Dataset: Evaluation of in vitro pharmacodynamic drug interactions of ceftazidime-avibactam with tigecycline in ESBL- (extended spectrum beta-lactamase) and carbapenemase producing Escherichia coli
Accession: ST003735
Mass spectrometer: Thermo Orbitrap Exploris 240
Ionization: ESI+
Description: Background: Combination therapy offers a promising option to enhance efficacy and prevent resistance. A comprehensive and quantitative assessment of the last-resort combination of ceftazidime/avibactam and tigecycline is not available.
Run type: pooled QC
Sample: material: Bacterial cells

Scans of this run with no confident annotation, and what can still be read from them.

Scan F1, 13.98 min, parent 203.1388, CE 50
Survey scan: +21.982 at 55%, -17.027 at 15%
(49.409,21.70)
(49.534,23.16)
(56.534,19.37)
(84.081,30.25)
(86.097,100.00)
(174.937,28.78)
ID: Likely formula C9H18N2O3 ([M+H]+, ion C9H19N2O3+).
Ranked candidates for C9H18N2O3 [M+H]+: Leu-ala, CC(C)CC(N)C(=O)NC(C)C(=O)O 15% | Ala-Ile, CCC(C)C(NC(=O)C(C)N)C(=O)O 4% | Ala-Leu, CC(C)CC(NC(=O)C(C)N)C(=O)O 4% | H-ile-ala-oh, CCC(C)C(N)C(=O)NC(C)C(=O)O 3% | none of these 74%
Fragment ions: 84.081: C5H10N+ | 86.097: C5H12N+

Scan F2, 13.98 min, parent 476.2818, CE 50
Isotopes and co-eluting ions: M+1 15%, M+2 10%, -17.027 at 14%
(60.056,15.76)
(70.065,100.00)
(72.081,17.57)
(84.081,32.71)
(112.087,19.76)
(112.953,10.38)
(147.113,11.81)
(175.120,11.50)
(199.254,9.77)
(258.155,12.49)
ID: Tentative composition C19H38N7O7+.
Fragment ions: 70.065: C4H8N+ | 72.081: C4H10N+ | 84.081: C5H10N+ | 112.087: C5H10N3+ | 147.113: C6H15N2O2+ | 175.120: C6H15N4O2+ | 258.155: C10H20N5O3+

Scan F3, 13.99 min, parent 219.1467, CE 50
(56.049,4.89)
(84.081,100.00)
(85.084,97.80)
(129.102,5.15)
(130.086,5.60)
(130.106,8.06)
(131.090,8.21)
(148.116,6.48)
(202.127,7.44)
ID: Fragments with one fitting formula: 130.086 C6H12NO2+, 129.102 C6H13N2O+, 84.081 C5H10N+. Often a marker: 84.081 (lysine or pipecolate immonium); isomers are possible. No confident formula. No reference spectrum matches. The spectrum may be mixed.

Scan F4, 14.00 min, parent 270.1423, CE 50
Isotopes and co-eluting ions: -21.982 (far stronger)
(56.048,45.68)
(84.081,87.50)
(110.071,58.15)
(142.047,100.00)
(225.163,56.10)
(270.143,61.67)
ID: Tentative composition C10H21N3NaO4+. Class: Carboxylic acids and derivatives. A better scan would help confirm this.
Ranked candidates for C10H21N3O4 [M+Na]+: Lysyl threonine, CC(O)C(NC(=O)C(N)CCCCN)C(=O)O 10% | none of these 90%
Fragment ions: 84.081: C5H10N+ | 110.071: C5H8N3+ | 142.047: C4H9NNaO3+ | 270.143: C10H21N3NaO4+ (precursor)

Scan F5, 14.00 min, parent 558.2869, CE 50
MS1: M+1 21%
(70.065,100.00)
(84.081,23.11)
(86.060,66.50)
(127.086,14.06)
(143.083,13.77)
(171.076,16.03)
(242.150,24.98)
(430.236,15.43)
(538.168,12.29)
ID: Tentatively NCCCCC(NC(=O)C1CCCN1C(=O)CNC(=O)C1CC(O)CN1C(=O)C(CO)NC(=O)CN)C(=O)O or a related isomer (C23H39N7O9, [M+H]+).
Fragment ions: 70.065: C4H8N+ | 84.081: C5H10N+ | 86.060: C4H8NO+ | 127.086: C6H11N2O+ | 171.076: C7H11N2O3+ | 242.150: C11H20N3O3+

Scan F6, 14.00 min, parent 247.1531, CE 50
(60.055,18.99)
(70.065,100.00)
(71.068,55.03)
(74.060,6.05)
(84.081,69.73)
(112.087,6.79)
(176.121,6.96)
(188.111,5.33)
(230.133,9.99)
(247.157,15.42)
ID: Fragments with one fitting formula: 112.087 C5H10N3+, 84.081 C5H10N+, 74.060 C3H8NO+, 70.065 C4H8N+. Often a marker: 84.081 (lysine or pipecolate immonium), 70.065 (proline immonium); isomers are possible. No confident formula. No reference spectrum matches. The spectrum may be mixed.

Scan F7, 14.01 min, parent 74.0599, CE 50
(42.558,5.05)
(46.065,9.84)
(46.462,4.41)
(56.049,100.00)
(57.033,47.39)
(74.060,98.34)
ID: Ion formula C3H8NO+; adduct and structure open. May be an in-source fragment.
Fragment ions: 46.065: C2H8N+ | 56.049: C3H6N+ | 57.033: C3H5O+ | 74.060: C3H8NO+ (precursor)

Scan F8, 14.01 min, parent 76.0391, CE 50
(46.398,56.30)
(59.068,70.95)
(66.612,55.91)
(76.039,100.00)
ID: Tentative composition C2H6NO2+. A better scan would help confirm this. Much of the strong signal is not assigned to this ion.

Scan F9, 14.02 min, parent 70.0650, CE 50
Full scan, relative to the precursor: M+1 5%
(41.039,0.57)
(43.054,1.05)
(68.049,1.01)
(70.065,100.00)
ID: Ion formula C4H8N+; adduct and structure open. May be an in-source fragment.
Fragment ions: 41.039: C3H5+ | 43.054: C3H7+ | 70.065: C4H8N+ (precursor)

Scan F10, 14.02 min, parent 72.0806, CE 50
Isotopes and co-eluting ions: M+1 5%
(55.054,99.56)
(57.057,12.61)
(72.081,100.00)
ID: Ion formula C4H10N+; adduct and structure open. May be an in-source fragment.
Fragment ions: 55.054: C4H7+ | 72.081: C4H10N+ (precursor)

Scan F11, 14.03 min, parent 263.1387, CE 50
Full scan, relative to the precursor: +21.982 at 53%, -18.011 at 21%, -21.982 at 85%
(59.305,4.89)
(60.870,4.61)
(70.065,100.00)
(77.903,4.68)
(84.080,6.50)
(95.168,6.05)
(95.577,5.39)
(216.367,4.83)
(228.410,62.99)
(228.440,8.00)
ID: Likely formula C14H18N2O3 ([M+H]+, ion C14H19N2O3+).
Fragment ions: 70.065: C4H8N+ | 84.080: C5H10N+

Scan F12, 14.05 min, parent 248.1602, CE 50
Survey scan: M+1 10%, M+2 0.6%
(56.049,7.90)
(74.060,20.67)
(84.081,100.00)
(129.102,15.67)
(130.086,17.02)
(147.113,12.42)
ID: Likely Thr-Lys, CC(O)C(N)C(=O)NC(CCCCN)C(=O)O or a close isomer (C10H21N3O4, [M+H]+). Class: Carboxylic acids and derivatives.
Ranked candidates for C10H21N3O4 [M+H]+: Thr-Lys, CC(O)C(N)C(=O)NC(CCCCN)C(=O)O 73% | none of these 27%
Fragment ions: 56.049: C3H6N+ | 74.060: C3H8NO+ | 84.081: C5H10N+ | 129.102: C6H13N2O+ | 130.086: C6H12NO2+ | 147.113: C6H15N2O2+

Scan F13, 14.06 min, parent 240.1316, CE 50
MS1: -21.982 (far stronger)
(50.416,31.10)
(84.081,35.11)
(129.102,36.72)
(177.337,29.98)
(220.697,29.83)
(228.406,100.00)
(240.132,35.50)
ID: Ion formula C9H19N3NaO3+; adduct and structure open. Another ion of the same compound would help confirm this. Much of the strong signal is not assigned to this ion.

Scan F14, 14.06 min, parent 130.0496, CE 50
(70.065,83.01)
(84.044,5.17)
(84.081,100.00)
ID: Tentative composition C5H8NO3+. May be an in-source fragment. The spectrum may be mixed.

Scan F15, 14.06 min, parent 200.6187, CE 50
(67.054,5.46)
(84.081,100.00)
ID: No confident formula. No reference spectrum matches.

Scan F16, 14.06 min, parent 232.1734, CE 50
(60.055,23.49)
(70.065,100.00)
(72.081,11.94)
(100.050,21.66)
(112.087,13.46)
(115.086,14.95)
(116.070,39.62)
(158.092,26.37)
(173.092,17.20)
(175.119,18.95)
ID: Likely formula C11H22N2O3 ([M+H]+, ion C11H23N2O3+). Class: Carboxylic acids and derivatives. What was isolated is the M+1 isotope of that ion. The spectrum may be mixed.

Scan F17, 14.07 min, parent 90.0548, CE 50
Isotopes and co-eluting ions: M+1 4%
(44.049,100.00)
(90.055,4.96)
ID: Likely formula C3H7NO2 ([M+H]+, ion C3H8NO2+).
Ranked candidates for C3H7NO2 [M+H]+: Alanine, CC(N)C(=O)O 34% | Sarcosine, CNCC(=O)O 4% | beta-Alanine, NCCC(=O)O 4% | none of these 58%
Fragment ions: 44.049: C2H6N+ | 90.055: C3H8NO2+ (precursor)

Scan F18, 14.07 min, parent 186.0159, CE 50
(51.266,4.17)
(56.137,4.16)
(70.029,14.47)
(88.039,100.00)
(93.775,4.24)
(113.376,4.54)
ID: [M+H]+ of C3H8NO6P, probably O-phosphoserine, NC(COP(=O)(O)O)C(=O)O.
Ranked candidates for C3H8NO6P [M+H]+: O-phosphoserine, NC(COP(=O)(O)O)C(=O)O 89% | none of these 11%
Fragment ions: 70.029: C3H4NO+ | 88.039: C3H6NO2+

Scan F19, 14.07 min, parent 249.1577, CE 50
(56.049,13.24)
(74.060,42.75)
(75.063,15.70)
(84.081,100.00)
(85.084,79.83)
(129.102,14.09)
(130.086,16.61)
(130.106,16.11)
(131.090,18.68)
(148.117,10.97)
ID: Fragments with one fitting formula: 130.086 C6H12NO2+, 129.102 C6H13N2O+, 84.081 C5H10N+, 74.060 C3H8NO+, 56.049 C3H6N+. Often a marker: 84.081 (lysine or pipecolate immonium); isomers are possible. No confident formula. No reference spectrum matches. The spectrum may be mixed.

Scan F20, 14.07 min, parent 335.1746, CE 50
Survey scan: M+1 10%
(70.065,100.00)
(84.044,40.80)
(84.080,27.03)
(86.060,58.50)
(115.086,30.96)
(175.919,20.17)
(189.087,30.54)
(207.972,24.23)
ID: Tentative composition C21H23N2O2+.
Fragment ions: 70.065: C4H8N+ | 84.044: C4H6NO+ | 84.080: C5H10N+ | 86.060: C4H8NO+ | 115.086: C5H11N2O+

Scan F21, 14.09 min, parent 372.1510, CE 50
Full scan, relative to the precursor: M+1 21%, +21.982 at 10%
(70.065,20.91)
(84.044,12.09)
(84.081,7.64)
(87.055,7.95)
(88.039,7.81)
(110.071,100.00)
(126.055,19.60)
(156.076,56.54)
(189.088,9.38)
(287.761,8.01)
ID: Tentatively NC(CO)C(=O)NC(CCC(=O)O)C(=O)NC(Cc1cnc[nH]1)C(=O)O or a related isomer (C14H21N5O7, [M+H]+).
Ranked candidates for C14H21N5O7 [M+H]+: NC(CO)C(=O)NC(CCC(=O)O)C(=O)NC(Cc1cnc[nH]1)C(=O)O 25% | none of these 75%
Fragment ions: 70.065: C4H8N+ | 84.044: C4H6NO+ | 84.081: C5H10N+ | 87.055: C3H7N2O+ | 88.039: C3H6NO2+ | 110.071: C5H8N3+ | 126.055: C6H8NO2+ | 156.076: C6H10N3O2+ | 189.088: C7H13N2O4+

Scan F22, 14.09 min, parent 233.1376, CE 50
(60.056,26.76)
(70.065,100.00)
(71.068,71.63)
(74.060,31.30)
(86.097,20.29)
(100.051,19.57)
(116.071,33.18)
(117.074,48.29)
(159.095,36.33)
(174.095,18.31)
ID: Fragments with one fitting formula: 100.051 C3H6N3O+, 86.097 C5H12N+, 74.060 C3H8NO+, 70.065 C4H8N+. Often a marker: 86.097 (leucine or isoleucine immonium), 70.065 (proline immonium); isomers are possible. No confident formula. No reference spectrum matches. The spectrum may be mixed.

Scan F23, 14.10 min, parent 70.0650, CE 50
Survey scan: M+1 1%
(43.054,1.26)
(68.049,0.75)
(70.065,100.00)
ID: Ion formula C4H8N+; adduct and structure open. May be an in-source fragment.
Fragment ions: 43.054: C3H7+ | 70.065: C4H8N+ (precursor)

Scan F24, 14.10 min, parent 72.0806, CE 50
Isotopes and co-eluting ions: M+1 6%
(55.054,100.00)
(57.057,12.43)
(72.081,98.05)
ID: Ion formula C4H10N+; adduct and structure open.
Fragment ions: 55.054: C4H7+ | 72.081: C4H10N+ (precursor)

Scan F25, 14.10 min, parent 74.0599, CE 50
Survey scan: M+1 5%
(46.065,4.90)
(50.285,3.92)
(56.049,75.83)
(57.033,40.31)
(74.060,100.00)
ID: Ion formula C3H8NO+; adduct and structure open. May be an in-source fragment.
Fragment ions: 46.065: C2H8N+ | 56.049: C3H6N+ | 57.033: C3H5O+ | 74.060: C3H8NO+ (precursor)

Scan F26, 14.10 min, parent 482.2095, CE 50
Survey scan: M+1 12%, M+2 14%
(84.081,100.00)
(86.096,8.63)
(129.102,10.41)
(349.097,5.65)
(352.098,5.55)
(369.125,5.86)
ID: Fragments with one fitting formula: 129.102 C6H13N2O+, 86.096 C5H12N+, 84.081 C5H10N+. Often a marker: 84.081 (lysine or pipecolate immonium); isomers are possible. Candidate ion formulas, none certain: C17H32N5O11+, score 0.09. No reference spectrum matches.

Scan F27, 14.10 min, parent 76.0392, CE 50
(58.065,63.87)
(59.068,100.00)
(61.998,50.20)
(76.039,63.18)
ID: Tentative composition C2H6NO2+. Much of the strong signal is not assigned to this ion.

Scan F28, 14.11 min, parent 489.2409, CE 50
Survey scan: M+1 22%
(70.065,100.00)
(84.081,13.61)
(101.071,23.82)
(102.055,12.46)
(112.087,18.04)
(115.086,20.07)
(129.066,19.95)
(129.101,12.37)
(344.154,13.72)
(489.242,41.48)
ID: Likely formula C18H32N8O8 ([M+H]+, ion C18H33N8O8+).
Fragment ions: 70.065: C4H8N+ | 84.081: C5H10N+ | 101.071: C4H9N2O+ | 102.055: C4H8NO2+ | 112.087: C5H10N3+ | 115.086: C5H11N2O+ | 129.066: C5H9N2O2+ | 129.101: C6H13N2O+ | 344.154: C11H20N8O5+• | 489.242: C18H33N8O8+ (precursor)

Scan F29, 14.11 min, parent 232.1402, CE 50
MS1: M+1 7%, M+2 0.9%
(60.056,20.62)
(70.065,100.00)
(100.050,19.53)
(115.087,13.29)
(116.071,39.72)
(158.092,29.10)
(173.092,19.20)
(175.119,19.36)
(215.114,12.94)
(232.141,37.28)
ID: Tentatively Gly-Arg, N=C(N)NCCCC(NC(=O)CN)C(=O)O or a related isomer (C8H17N5O3, [M+H]+). Class: Carboxylic acids and derivatives.
Ranked candidates for C8H17N5O3 [M+H]+: Gly-Arg, N=C(N)NCCCC(NC(=O)CN)C(=O)O 66% | Arginylglycine, N=C(N)NCCCC(N)C(=O)NCC(=O)O 3% | none of these 31%
Fragment ions: 70.065: C4H8N+ | 100.050: C3H6N3O+ | 115.087: C5H11N2O+ | 116.071: C5H10NO2+ | 158.092: C6H12N3O2+ | 173.092: C7H13N2O3+ | 175.119: C6H15N4O2+ | 215.114: C8H15N4O3+ | 232.141: C8H18N5O3+ (precursor)

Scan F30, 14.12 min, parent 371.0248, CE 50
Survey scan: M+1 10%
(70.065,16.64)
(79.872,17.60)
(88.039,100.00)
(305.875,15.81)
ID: [2M+H]+ of C3H8NO6P, probably O-phosphoserine, NC(COP(=O)(O)O)C(=O)O. Another ion of the same compound would help confirm this.
Fragment ions: 70.065: C4H8N+ | 88.039: C3H6NO2+
